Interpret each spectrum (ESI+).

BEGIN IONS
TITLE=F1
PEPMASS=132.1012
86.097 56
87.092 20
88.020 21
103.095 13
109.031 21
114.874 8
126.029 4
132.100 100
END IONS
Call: By mass alone: 87.092 C4H11N2+, 86.097 C5H12N+. Observed at 2.4 min.

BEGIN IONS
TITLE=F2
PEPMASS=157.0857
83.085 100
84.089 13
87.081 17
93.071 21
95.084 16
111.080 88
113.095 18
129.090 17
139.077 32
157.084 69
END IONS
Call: Neutral losses: CO to 129.090, CO2 to 113.095, CH2O2 to 111.080, C2H2O3 to 83.085. Formula candidates: C8H13O3+ (44% of fragment height). Under C8H13O3+: fragments: 139.077 C8H11O2+, 111.080 C7H11O+, 93.071 C7H9+, 87.081 C5H11O+, 83.085 C6H11+. Observed at 2.7 min.

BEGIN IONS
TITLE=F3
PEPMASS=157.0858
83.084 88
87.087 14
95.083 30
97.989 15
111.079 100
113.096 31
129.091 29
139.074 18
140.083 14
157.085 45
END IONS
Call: Best ion formula, uncertain: C8H13O3+. This scan alone may not settle the call. Observed at 2.7 min.

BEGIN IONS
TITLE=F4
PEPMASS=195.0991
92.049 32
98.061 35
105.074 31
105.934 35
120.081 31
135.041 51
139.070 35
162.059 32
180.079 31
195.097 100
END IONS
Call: Unassigned. Observed at 3.8 min.

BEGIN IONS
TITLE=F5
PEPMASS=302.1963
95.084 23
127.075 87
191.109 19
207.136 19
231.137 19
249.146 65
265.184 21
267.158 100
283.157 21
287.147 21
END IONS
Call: Neutral losses: H2O + NH3 to 267.158. Observed at 2.9 min.

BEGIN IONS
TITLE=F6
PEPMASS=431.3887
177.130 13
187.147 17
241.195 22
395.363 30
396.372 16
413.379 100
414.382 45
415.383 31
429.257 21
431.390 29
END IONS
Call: Neutral losses: H2O to 413.379. Observed at 8.0 min.

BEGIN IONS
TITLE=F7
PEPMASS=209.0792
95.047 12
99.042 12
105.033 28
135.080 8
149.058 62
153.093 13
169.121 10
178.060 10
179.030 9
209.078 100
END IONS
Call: Best ion formula, uncertain: C9H14NaO4+. (p = 0.53). Observed at 2.3 min.
Peaks: 95.047 = C4H8NaO+; 99.042 = C3H8NaO2+; 135.080 = C7H12NaO+ (C2H2O3 lost); 149.058 = C7H10NaO2+ (C2H4O2 lost); 209.078 = C9H14NaO4+ precursor

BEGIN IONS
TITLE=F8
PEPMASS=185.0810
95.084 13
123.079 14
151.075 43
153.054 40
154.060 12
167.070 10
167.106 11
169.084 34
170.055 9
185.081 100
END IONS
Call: Neutral losses: H2O to 167.070, CH4O to 153.054. Observed at 2.3 min.

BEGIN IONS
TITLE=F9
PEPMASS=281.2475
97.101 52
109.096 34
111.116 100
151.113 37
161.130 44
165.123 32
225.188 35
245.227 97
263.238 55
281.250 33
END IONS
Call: The ion is C18H33O2+. Observed at 7.4 min.

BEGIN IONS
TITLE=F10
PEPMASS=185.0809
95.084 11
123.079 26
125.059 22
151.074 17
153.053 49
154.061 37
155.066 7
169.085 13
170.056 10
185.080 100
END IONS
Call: Neutral losses: C2H4O2 to 125.059. Observed at 2.3 min.

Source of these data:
Source: Homo sapiens
MS platform: maXis
Preparation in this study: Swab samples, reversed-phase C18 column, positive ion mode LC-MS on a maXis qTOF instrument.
Material: swab, nose
Method: C18 column, positive mode, maXis
Study: Surferbiome Morocco
Repository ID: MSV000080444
